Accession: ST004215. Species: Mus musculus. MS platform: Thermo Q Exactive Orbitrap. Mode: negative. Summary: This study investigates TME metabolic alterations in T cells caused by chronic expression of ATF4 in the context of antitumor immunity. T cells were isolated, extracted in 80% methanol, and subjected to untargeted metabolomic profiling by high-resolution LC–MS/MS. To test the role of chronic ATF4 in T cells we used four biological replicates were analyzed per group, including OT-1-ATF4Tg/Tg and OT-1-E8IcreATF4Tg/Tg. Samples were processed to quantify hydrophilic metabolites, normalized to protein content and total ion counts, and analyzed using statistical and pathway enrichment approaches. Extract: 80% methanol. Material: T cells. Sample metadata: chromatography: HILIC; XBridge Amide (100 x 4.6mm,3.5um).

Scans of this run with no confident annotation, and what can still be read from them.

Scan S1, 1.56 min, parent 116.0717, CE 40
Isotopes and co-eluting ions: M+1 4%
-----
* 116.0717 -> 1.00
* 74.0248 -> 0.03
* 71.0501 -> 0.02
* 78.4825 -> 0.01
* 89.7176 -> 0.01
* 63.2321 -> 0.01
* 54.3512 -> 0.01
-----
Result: Ion formula C5H10NO2-; adduct and structure open. This scan alone may not settle the call.

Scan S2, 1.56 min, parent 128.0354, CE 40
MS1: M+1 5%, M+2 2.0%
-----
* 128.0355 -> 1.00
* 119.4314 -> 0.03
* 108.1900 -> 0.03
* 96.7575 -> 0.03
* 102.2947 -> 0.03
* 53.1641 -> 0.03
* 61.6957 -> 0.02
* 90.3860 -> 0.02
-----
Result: Best ion formula, uncertain: C5H6NO3-. This scan alone may not settle the call.

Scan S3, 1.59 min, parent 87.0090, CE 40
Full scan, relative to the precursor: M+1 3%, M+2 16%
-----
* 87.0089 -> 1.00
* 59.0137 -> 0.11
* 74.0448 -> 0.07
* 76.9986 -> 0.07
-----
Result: Best ion formula, uncertain: C3H3O3-.

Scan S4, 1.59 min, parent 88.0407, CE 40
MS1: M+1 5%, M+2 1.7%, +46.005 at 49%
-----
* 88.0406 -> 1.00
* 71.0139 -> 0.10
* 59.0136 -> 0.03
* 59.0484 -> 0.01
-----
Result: C3H6NO2-; most likely C3H7NO2 as [M-H]-. No structure assigned. Estimated probability 0.73.
Peak assignments: 88.0406: precursor; 71.0139: C3H3O2- (loss of NH3); 59.0136: C2H3O2- (loss of CH3N)

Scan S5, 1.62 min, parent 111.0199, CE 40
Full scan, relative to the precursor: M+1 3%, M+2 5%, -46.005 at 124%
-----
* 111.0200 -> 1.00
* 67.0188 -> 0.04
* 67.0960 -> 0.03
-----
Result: Ion formula C4H3N2O2-; adduct and structure open. This scan alone may not settle the call.

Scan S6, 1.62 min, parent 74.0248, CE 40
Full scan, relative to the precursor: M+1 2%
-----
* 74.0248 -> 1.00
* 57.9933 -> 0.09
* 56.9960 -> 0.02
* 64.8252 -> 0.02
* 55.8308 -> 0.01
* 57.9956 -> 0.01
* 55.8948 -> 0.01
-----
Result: C2H4NO2-; most likely C2H5NO2 as [M-H]-. No structure assigned. Class: Carboxylic acids and derivatives. Estimated probability 0.76.
Peak assignments: 74.0248: precursor; 57.9933: CNO2- (loss of CH4)
Ranked candidates for C2H5NO2 [M-H]-: 0.48 Acetohydroxamic acid, CC(=O)NO; 0.09 Glycine, NCC(=O)O; 0.05 1-(hydroxyamino)ethenol, C=C(O)NO; 0.38 not listed

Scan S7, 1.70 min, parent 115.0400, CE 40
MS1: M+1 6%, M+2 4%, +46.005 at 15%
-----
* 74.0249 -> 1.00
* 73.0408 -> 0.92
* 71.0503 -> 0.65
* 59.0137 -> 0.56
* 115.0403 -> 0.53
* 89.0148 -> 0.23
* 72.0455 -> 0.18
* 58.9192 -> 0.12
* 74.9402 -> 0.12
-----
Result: Precursor loses CO2 to 71.0503. By mass alone: 74.0249 C2H4NO2-, 73.0408 C2H5N2O-, 71.0503 C4H7O-, 59.0137 C2H3O2-. Commonly read as 74.0249 (glycinate), though other structures fit. Formula: undetermined. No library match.

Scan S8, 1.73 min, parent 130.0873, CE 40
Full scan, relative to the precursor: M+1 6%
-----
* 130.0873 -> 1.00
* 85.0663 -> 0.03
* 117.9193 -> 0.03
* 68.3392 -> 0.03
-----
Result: Ion formula C6H12NO2-; adduct and structure open. This scan alone may not settle the call.
